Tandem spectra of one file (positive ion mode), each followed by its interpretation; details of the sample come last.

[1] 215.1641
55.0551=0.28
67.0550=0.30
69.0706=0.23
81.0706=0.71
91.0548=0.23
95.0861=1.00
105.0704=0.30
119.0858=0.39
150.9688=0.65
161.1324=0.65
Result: C12H23O3+; most likely C12H22O3 as [M+H]+. No structure assigned. Collision energy 27.5.
Peaks:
- 161.1324 C12H17+ (3 H2O lost)
- 119.0858 C9H11+ (C3H12O3 lost)
- 105.0704 C8H9+
- 95.0861 C7H11+
- 91.0548 C7H7+
- 81.0706 C6H9+
- 69.0706 C5H9+
- 67.0550 C5H7+
- 55.0551 C4H7+

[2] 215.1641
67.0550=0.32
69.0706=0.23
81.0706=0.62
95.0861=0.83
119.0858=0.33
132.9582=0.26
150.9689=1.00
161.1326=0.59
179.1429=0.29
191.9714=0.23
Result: C12H23O3+; most likely C12H22O3 as [M+H]+. No structure assigned. Collision energy 27.5.
Peaks:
- 179.1429 C12H19O+ (2 H2O lost)
- 161.1326 C12H17+ (3 H2O lost)
- 119.0858 C9H11+ (C3H12O3 lost)
- 95.0861 C7H11+
- 81.0706 C6H9+
- 69.0706 C5H9+
- 67.0550 C5H7+

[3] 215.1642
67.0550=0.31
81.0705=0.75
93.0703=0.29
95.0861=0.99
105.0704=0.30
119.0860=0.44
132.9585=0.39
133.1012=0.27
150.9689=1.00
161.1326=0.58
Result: C12H23O3+; most likely C12H22O3 as [M+H]+. No structure assigned. Collision energy 27.5.
Peaks:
- 161.1326 C12H17+ (3 H2O lost)
- 133.1012 C10H13+ (C2H10O3 lost)
- 119.0860 C9H11+ (C3H12O3 lost)
- 105.0704 C8H9+
- 95.0861 C7H11+
- 93.0703 C7H9+
- 81.0705 C6H9+
- 67.0550 C5H7+

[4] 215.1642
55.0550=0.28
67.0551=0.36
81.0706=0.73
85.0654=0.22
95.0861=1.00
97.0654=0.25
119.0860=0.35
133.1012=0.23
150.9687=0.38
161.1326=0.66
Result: C12H23O3+; most likely C12H22O3 as [M+H]+. No structure assigned. Collision energy 27.5.
Peaks:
- 161.1326 C12H17+ (3 H2O lost)
- 133.1012 C10H13+ (C2H10O3 lost)
- 119.0860 C9H11+ (C3H12O3 lost)
- 97.0654 C6H9O+
- 95.0861 C7H11+
- 85.0654 C5H9O+
- 81.0706 C6H9+
- 67.0551 C5H7+
- 55.0550 C4H7+

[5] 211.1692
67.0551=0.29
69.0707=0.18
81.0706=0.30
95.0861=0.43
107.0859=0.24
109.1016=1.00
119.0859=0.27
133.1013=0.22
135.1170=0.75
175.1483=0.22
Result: C13H23O2+; most likely C13H22O2 as [M+H]+. No structure assigned. Collision energy 27.5.
Peaks:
- 175.1483 C13H19+ (2 H2O lost)
- 135.1170 C10H15+ (C3H8O2 lost)
- 133.1013 C10H13+ (C3H10O2 lost)
- 109.1016 C8H13+
- 107.0859 C8H11+
- 95.0861 C7H11+
- 81.0706 C6H9+
- 69.0707 C5H9+
- 67.0551 C5H7+

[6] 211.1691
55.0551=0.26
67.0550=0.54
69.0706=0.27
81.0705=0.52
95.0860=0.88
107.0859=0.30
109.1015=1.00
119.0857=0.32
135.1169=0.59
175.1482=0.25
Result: Likely the lipid FA 13:1;O (C13H24O3, [M+H-H2O]+). Collision energy 27.5.
Peaks:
- 175.1482 C13H19+ (2 H2O lost)
- 135.1169 C10H15+ (C3H8O2 lost)
- 109.1015 C8H13+
- 107.0859 C8H11+
- 95.0860 C7H11+
- 81.0705 C6H9+
- 69.0706 C5H9+
- 67.0550 C5H7+
- 55.0551 C4H7+

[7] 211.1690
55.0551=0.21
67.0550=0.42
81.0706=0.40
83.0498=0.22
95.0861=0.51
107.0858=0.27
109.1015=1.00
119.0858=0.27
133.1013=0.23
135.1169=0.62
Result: C13H23O2+; most likely C13H22O2 as [M+H]+. No structure assigned. Collision energy 27.5.
Peaks:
- 135.1169 C10H15+ (C3H8O2 lost)
- 133.1013 C10H13+ (C3H10O2 lost)
- 109.1015 C8H13+
- 107.0858 C8H11+
- 95.0861 C7H11+
- 83.0498 C5H7O+
- 81.0706 C6H9+
- 67.0550 C5H7+
- 55.0551 C4H7+

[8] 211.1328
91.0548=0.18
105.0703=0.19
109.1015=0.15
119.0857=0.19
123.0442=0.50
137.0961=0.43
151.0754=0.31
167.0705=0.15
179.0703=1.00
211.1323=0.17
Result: C12H19O3+; most likely C12H18O3 as [M+H]+. No structure assigned. Collision energy 27.5.
Peaks:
- 211.1323 C12H19O3+ precursor
- 167.0705 C9H11O3+ (C3H8 lost)
- 151.0754 C9H11O2+ (C3H8O lost)
- 137.0961 C9H13O+ (C3H6O2 lost)
- 123.0442 C7H7O2+ (C5H12O lost)
- 119.0857 C9H11+ (C3H8O3 lost)
- 109.1015 C8H13+
- 105.0703 C8H9+
- 91.0548 C7H7+

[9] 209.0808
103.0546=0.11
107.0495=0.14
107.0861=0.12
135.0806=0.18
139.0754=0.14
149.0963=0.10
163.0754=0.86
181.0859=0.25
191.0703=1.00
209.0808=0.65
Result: Tentative composition C11H13O4+. The call may need more than this one scan. Collision energy 27.5.
Peaks:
- 209.0808 C11H13O4+ precursor
- 191.0703 C11H11O3+ (H2O lost)
- 181.0859 C10H13O3+ (CO lost)
- 163.0754 C10H11O2+ (CH2O2 lost)
- 139.0754 C8H11O2+ (C3H2O2 lost)
- 135.0806 C9H11O+ (C2H2O3 lost)
- 107.0861 C8H11+
- 107.0495 C7H7O+
- 103.0546 C8H7+
Structure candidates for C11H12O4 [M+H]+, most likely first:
- 15% 8-hydroxy-6-methoxy-7-methyl-3,4-dihydroisochromen-1-one, COc1cc2c(c(O)c1C)C(=O)OCC2
- 6% 8-hydroxy-6-methoxy-5-methyl-3,4-dihydroisochromen-1-one, COc1cc(O)c2c(c1C)CCOC2=O
- 79% not listed

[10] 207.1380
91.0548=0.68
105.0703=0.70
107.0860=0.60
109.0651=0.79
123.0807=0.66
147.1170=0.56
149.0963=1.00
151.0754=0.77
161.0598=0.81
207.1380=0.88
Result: Losses from the precursor: C4H8 to 151.0754, C2H4O2 to 147.1170. By mass alone: 149.0963 C10H13O+, 147.1170 C11H15+, 123.0807 C8H11O+, 109.0651 C7H9O+, 107.0860 C8H11+, 105.0703 C8H9+, 91.0548 C7H7+. Commonly read as 91.0548 (benzyl or tropylium), though other structures fit. Collision energy 27.5.

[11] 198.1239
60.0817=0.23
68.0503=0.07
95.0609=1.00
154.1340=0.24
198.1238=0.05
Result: Likely Hercynine, C[N+](C)(C)C(Cc1cnc[nH]1)C(=O)[O-] (C9H15N3O2, [M+H]+). Collision energy 27.5.
Peaks:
- 198.1238 C9H16N3O2+ precursor
- 154.1340 C8H16N3+ (CO2 lost)
- 95.0609 C5H7N2+
- 68.0503 C4H6N+
- 60.0817 C3H10N+ protonated trimethylamine
Structure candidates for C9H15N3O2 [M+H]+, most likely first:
- 71% Hercynine, C[N+](C)(C)C(Cc1cnc[nH]1)C(=O)[O-]
- 29% not listed

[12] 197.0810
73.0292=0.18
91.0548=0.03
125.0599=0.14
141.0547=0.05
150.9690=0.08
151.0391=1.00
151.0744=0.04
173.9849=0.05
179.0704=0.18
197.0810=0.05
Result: [M+H]+ of C10H12O4; best candidate, uncertain: beta-Hydroxypropiovanillone, COc1cc(C(=O)CCO)ccc1O. Likely class: Organooxygen compounds. Collision energy 27.5.
Peaks:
- 197.0810 C10H13O4+ precursor
- 179.0704 C10H11O3+ (H2O lost)
- 151.0391 C8H7O3+ (C2H6O lost)
- 141.0547 C7H9O3+ (C3H4O lost)
- 125.0599 C7H9O2+ (C3H4O2 lost)
- 73.0292 C3H5O2+
Structure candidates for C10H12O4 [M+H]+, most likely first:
- 62% beta-Hydroxypropiovanillone, COc1cc(C(=O)CCO)ccc1O
- 38% not listed

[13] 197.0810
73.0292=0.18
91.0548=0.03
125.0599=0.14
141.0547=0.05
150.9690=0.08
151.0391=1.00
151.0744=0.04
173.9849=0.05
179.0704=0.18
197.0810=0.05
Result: [M+H]+ of C10H12O4; best candidate, uncertain: beta-Hydroxypropiovanillone, COc1cc(C(=O)CCO)ccc1O. Likely class: Organooxygen compounds. Collision energy 27.5.
Peaks:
- 197.0810 C10H13O4+ precursor
- 179.0704 C10H11O3+ (H2O lost)
- 151.0391 C8H7O3+ (C2H6O lost)
- 141.0547 C7H9O3+ (C3H4O lost)
- 125.0599 C7H9O2+ (C3H4O2 lost)
- 73.0292 C3H5O2+
Structure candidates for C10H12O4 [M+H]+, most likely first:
- 62% beta-Hydroxypropiovanillone, COc1cc(C(=O)CCO)ccc1O
- 38% not listed

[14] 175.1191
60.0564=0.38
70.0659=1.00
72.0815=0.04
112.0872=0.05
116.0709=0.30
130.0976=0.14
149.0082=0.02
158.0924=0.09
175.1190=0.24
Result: [M+H]+ of C6H14N4O2; best candidate, uncertain: Arginine, NC(N)=NCCCC(N)C(=O)O. Collision energy 27.5.
Peaks:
- 175.1190 C6H15N4O2+ precursor
- 158.0924 C6H12N3O2+ (NH3 lost)
- 130.0976 C5H12N3O+ (CH3NO lost)
- 116.0709 C5H10NO2+ (CH5N3 lost)
- 112.0872 C5H10N3+ (CH5NO2 lost)
- 72.0815 C4H10N+
- 70.0659 C4H8N+
Structure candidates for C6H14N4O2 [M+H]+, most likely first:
- 70% Arginine, NC(N)=NCCCC(N)C(=O)O
- 30% not listed

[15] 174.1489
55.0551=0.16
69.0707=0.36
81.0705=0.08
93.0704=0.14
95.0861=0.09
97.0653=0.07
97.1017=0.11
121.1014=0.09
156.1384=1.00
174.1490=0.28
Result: [M+H]+ of C9H19NO2; best candidate, uncertain: 9-aminononanoic acid, NCCCCCCCCC(=O)O. Collision energy 27.5.
Peaks:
- 174.1490 C9H20NO2+ precursor
- 156.1384 C9H18NO+ (H2O lost)
- 121.1014 C9H13+ (2 H2O + NH3 lost)
- 97.1017 C7H13+ (C2H7NO2 lost)
- 97.0653 C6H9O+ (C3H11NO lost)
- 95.0861 C7H11+ (C2H9NO2 lost)
- 93.0704 C7H9+ (C2H11NO2 lost)
- 81.0705 C6H9+ (C3H11NO2 lost)
- 69.0707 C5H9+
- 55.0551 C4H7+
Structure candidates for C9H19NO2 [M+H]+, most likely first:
- 67% 9-aminononanoic acid, NCCCCCCCCC(=O)O
- 33% not listed

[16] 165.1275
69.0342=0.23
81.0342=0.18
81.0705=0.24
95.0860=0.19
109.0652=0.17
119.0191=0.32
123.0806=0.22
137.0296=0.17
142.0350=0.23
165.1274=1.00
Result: Losses from the precursor: C3H6 to 123.0806, C4H8 to 109.0652. By mass alone: 123.0806 C8H11O+, 109.0652 C7H9O+, 95.0860 C7H11+, 81.0705 C6H9+, 81.0342 C5H5O+. Collision energy 27.5.

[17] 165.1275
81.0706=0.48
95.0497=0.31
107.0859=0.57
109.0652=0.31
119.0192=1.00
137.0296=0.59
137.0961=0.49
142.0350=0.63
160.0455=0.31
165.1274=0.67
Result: Composition C11H17O+; not identified further. Collision energy 27.5.
Peaks:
- 165.1274 C11H17O+ precursor
- 137.0961 C9H13O+ (C2H4 lost)
- 109.0652 C7H9O+ (C4H8 lost)
- 107.0859 C8H11+ (C3H6O lost)
- 95.0497 C6H7O+ (C5H10 lost)
- 81.0706 C6H9+ (C5H8O lost)
Structure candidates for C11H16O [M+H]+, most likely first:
- 17% undeca-2,5,8-trienal, CCC=CCC=CCC=CC=O
- 83% not listed

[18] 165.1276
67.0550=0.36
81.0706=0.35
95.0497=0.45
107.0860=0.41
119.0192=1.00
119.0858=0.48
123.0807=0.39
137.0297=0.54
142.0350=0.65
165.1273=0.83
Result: Losses from the precursor: C3H6 to 123.0807, C2H6O to 119.0858. By mass alone: 123.0807 C8H11O+, 119.0858 C9H11+, 107.0860 C8H11+, 95.0497 C6H7O+. Collision energy 27.5.

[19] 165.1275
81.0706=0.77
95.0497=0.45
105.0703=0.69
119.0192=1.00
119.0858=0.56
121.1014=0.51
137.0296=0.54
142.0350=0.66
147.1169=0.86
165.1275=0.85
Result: C11H17O+; most likely C11H16O as [M+H]+. No structure assigned. Likely class: Organooxygen compounds. Collision energy 27.5.
Peaks:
- 165.1275 C11H17O+ precursor
- 147.1169 C11H15+ (H2O lost)
- 121.1014 C9H13+ (C2H4O lost)
- 119.0858 C9H11+ (C2H6O lost)
- 105.0703 C8H9+ (C3H8O lost)
- 95.0497 C6H7O+ (C5H10 lost)
- 81.0706 C6H9+ (C5H8O lost)
Structure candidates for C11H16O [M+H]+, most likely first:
- 10% bicyclo[5.3.1]undec-7-en-2-one, O=C1CCCCC2=CCCC1C2
- 90% not listed

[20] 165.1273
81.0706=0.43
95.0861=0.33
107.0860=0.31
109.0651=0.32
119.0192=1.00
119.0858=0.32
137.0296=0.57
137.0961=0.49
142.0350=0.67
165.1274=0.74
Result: Composition C11H17O+; not identified further. Collision energy 27.5.
Peaks:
- 165.1274 C11H17O+ precursor
- 137.0961 C9H13O+ (C2H4 lost)
- 119.0858 C9H11+ (C2H6O lost)
- 109.0651 C7H9O+ (C4H8 lost)
- 107.0860 C8H11+ (C3H6O lost)
- 95.0861 C7H11+ (C4H6O lost)
- 81.0706 C6H9+ (C5H8O lost)

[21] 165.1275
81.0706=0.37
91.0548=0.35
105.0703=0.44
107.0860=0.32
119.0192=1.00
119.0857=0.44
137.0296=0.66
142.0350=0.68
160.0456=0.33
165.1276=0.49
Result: Losses from the precursor: C2H6O to 119.0857. By mass alone: 119.0857 C9H11+, 107.0860 C8H11+, 105.0703 C8H9+, 91.0548 C7H7+. Commonly read as 91.0548 (benzyl or tropylium), though other structures fit. Collision energy 27.5.

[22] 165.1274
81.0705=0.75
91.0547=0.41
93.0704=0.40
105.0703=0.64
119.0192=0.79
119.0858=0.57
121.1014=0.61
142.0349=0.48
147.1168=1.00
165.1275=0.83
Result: C11H17O+; most likely C11H16O as [M+H]+. No structure assigned. Likely class: Organooxygen compounds. Collision energy 27.5.
Peaks:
- 165.1275 C11H17O+ precursor
- 147.1168 C11H15+ (H2O lost)
- 121.1014 C9H13+ (C2H4O lost)
- 119.0858 C9H11+ (C2H6O lost)
- 105.0703 C8H9+ (C3H8O lost)
- 93.0704 C7H9+ (C4H8O lost)
- 91.0547 C7H7+ (C4H10O lost)
- 81.0705 C6H9+ (C5H8O lost)
Structure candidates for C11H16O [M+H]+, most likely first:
- 10% bicyclo[5.3.1]undec-7-en-2-one, O=C1CCCCC2=CCCC1C2
- 90% not listed

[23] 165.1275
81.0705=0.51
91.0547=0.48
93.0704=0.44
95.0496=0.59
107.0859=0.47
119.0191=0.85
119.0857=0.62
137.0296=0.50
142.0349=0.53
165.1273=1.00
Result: Losses from the precursor: C2H6O to 119.0857. By mass alone: 119.0857 C9H11+, 107.0859 C8H11+, 95.0496 C6H7O+, 93.0704 C7H9+, 91.0547 C7H7+, 81.0705 C6H9+. Commonly read as 91.0547 (benzyl or tropylium), though other structures fit. Collision energy 27.5.

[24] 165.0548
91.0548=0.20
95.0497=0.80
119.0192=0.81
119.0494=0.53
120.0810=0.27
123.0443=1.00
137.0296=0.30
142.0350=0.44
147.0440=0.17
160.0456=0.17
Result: Losses from the precursor: H2O to 147.0440, C2H2O to 123.0443, CH2O2 to 119.0494, C2H2O3 to 91.0548. By mass alone: 123.0443 C7H7O2+, 95.0497 C6H7O+, 91.0548 C7H7+. Commonly read as 91.0548 (benzyl or tropylium), though other structures fit. Collision energy 27.5.

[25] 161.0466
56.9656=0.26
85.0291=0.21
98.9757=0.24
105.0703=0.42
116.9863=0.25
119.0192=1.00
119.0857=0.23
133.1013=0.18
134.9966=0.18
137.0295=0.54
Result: By mass alone: 85.0291 C4H5O2+. Collision energy 27.5.

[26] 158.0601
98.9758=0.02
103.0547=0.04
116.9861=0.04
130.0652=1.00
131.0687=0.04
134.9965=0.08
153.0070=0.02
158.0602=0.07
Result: Tentative composition C10H8NO+. The call may need more than this one scan. Collision energy 27.5.
Peaks:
- 158.0602 C10H8NO+ precursor
- 130.0652 C9H8N+ (CO lost)
Structure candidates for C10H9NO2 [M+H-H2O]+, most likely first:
- 38% Indole-3-acetic acid, O=C(O)Cc1c[nH]c2ccccc12
- 62% not listed

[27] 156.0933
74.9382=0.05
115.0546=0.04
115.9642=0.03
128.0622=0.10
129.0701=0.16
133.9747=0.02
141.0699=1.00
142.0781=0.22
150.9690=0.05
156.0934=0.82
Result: Losses from the precursor: C2H4 to 128.0622. By mass alone: 141.0699 C11H9+, 129.0701 C10H9+. Collision energy 27.5.

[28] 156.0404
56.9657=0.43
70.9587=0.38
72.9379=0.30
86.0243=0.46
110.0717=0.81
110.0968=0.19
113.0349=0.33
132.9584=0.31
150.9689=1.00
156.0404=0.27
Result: Losses from the precursor: HNCO to 113.0349. By mass alone: 113.0349 C4H5N2O2+, 86.0243 C3H4NO2+. Collision energy 27.5.

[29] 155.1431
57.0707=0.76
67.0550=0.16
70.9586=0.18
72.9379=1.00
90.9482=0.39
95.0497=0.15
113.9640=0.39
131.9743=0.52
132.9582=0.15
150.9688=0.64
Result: C10H19O+; most likely C10H18O as [M+H]+. No structure assigned. Some main peaks are unassigned, so the spectrum may be mixed. Collision energy 27.5.

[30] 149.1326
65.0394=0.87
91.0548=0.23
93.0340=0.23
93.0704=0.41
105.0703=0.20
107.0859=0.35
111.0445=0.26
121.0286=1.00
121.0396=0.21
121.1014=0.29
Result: Composition C11H17+; not identified further. Collision energy 27.5.
Peaks:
- 121.1014 C9H13+ (C2H4 lost)
- 107.0859 C8H11+ (C3H6 lost)
- 105.0703 C8H9+ (C3H8 lost)
- 93.0704 C7H9+ (C4H8 lost)
- 91.0548 C7H7+ (C4H10 lost)
- 65.0394 C5H5+ (C6H12 lost)

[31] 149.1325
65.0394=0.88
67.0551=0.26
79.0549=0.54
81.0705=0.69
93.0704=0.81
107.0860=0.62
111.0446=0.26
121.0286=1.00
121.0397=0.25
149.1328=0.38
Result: Composition C11H17+; not identified further. Collision energy 27.5.
Peaks:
- 149.1328 C11H17+ precursor
- 107.0860 C8H11+ (C3H6 lost)
- 93.0704 C7H9+ (C4H8 lost)
- 81.0705 C6H9+ (C5H8 lost)
- 79.0549 C6H7+ (C5H10 lost)
- 67.0551 C5H7+ (C6H10 lost)
- 65.0394 C5H5+ (C6H12 lost)

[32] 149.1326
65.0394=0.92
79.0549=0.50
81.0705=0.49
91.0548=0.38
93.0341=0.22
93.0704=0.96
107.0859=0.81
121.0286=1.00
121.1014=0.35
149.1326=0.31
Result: Composition C11H17+; not identified further. Collision energy 27.5.
Peaks:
- 149.1326 C11H17+ precursor
- 121.1014 C9H13+ (C2H4 lost)
- 107.0859 C8H11+ (C3H6 lost)
- 93.0704 C7H9+ (C4H8 lost)
- 91.0548 C7H7+ (C4H10 lost)
- 81.0705 C6H9+ (C5H8 lost)
- 79.0549 C6H7+ (C5H10 lost)
- 65.0394 C5H5+ (C6H12 lost)

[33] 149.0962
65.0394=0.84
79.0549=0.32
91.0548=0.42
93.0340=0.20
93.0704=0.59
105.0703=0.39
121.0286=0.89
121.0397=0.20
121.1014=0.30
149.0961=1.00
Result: Composition C10H13O+; not identified further. Collision energy 27.5.
Peaks:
- 149.0961 C10H13O+ precursor
- 121.1014 C9H13+ (CO lost)
- 105.0703 C8H9+ (C2H4O lost)
- 93.0704 C7H9+ (C3H4O lost)
- 93.0340 C6H5O+ (C4H8 lost)
- 91.0548 C7H7+ (C3H6O lost)
- 79.0549 C6H7+ (C4H6O lost)
- 65.0394 C5H5+ (C5H8O lost)

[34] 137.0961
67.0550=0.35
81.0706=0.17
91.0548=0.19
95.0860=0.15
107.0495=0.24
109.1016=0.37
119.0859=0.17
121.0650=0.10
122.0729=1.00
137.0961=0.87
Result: C9H13O+; most likely C9H12O as [M+H]+. No structure assigned. Collision energy 27.5.
Peaks:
- 137.0961 C9H13O+ precursor
- 122.0729 C8H10O+•
- 121.0650 C8H9O+ (CH4 lost)
- 119.0859 C9H11+ (H2O lost)
- 109.1016 C8H13+ (CO lost)
- 107.0495 C7H7O+ (C2H6 lost)
- 95.0860 C7H11+ (C2H2O lost)
- 91.0548 C7H7+ (C2H6O lost)
- 81.0706 C6H9+ (C3H4O lost)
- 67.0550 C5H7+ (C4H6O lost)
Structure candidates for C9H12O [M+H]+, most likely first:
- 22% 2,4,4-trimethylcyclohexa-2,5-dien-1-one, CC1=CC(C)(C)C=CC1=O
- 15% 2,3,6-Trimethylphenol, Cc1ccc(C)c(O)c1C
- 9% 2,3,5-trimethylphenol, Cc1cc(C)c(C)c(O)c1
- 6% 2,3,4-trimethylcyclohexa-2,5-dien-1-one, CC1=C(C)C(C)C=CC1=O
- 6% 3,4,5-trimethylphenol, Cc1cc(O)cc(C)c1C
- 42% not listed

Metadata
Species named by the depositors: Taraxacum mongolicum
Acquired on: Q Exactive
Study: Reference metabolome of Taraxacum mongolicum, several tissues, redundant spectra removed
